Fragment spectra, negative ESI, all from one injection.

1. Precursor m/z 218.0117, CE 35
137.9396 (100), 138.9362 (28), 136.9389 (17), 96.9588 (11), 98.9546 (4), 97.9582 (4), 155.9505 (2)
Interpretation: Reads as inorganic or metal-containing ion. Confidence 0.65. Elutes at 14.7 min.

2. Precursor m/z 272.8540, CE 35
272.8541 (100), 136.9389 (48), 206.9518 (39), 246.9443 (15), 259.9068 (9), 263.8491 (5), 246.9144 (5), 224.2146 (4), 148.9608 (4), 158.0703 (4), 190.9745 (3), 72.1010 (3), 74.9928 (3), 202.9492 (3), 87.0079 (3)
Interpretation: Reads as inorganic or metal-containing ion. Confidence 0.80. Elutes at 15.2 min.

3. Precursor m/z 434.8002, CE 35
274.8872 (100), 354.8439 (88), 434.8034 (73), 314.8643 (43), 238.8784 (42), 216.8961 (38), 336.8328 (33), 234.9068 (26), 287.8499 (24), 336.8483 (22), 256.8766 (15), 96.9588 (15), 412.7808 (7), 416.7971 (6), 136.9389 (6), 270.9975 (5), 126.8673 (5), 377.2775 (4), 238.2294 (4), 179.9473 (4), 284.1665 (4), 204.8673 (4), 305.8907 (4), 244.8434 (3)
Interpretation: Reads as inorganic or metal-containing ion. Confidence 0.80. Elutes at 15.1 min.

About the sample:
Acquired on: Q Exactive
Run type: pooled QC
Method: HILIC negative mode DDA
Run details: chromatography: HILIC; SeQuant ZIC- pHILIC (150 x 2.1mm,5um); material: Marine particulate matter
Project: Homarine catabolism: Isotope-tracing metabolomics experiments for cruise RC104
